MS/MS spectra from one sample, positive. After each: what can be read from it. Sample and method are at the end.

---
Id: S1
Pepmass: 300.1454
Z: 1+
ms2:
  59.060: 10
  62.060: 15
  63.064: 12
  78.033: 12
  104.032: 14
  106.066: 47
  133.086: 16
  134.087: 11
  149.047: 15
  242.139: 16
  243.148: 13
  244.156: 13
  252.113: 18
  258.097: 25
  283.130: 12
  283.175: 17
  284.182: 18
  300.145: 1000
Low-mass fragments fit 133.086 C6H13O3+, 106.066 C7H8N+, 62.060 C2H8NO+, 59.060 C2H7N2+. No formula scored well. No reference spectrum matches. Retention 12.1 min.

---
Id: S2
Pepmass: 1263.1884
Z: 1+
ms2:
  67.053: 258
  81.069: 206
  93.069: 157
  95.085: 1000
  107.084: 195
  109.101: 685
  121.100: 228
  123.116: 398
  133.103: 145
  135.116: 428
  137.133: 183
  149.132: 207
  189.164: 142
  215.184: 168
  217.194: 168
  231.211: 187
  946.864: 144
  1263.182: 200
Low-mass fragments fit 149.132 C11H17+, 137.133 C10H17+, 121.100 C9H13+, 109.101 C8H13+, 95.085 C7H11+, 93.069 C7H9+, 81.069 C6H9+. No formula scored well. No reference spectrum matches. Retention 12.2 min.

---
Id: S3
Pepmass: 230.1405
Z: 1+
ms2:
  66.034: 616  # C4H4N+
  80.050: 161  # C5H6N+
  104.049: 167  # C7H6N+
  106.064: 231  # C7H8N+
  107.061: 571  # C6H7N2+
  109.076: 150  # C6H9N2+
  124.086: 563  # C6H10N3+
  125.090: 165
  131.059: 156  # C8H7N2+ (loss of C4H9N3)
  145.077: 161  # C9H9N2+ (loss of C3H7N3)
  147.091: 207  # C9H11N2+ (loss of C3H5N3)
  148.087: 818  # C8H10N3+ (loss of C4H6N2)
  149.085: 469
  172.087: 729  # C10H10N3+ (loss of C2H6N2)
  173.089: 147
  189.113: 1000  # C10H13N4+ (loss of C2H3N)
  213.114: 526  # C12H13N4+ (loss of NH3)
  230.139: 156  # C12H16N5+ (precursor)
Tentative composition C12H16N5+. This scan alone may not settle the call. (p = 0.74). Retention 12.1 min.

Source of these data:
Organism or sample type: Mus musculus
Study design: Metabolite profiles of mouse gastric antrum and corpus tissue are compared with their isolated glands. The design supports comparing antrum with corpus, and each tissue with its isolated glands.
Material: gastric corpus isolated glands
Method: lipidomics CSH positive MS/MS
Title: Metabolomics Workbench ST000354 - GNPS - Metabolite comparison of mouse gastric tissue and glands
Accession: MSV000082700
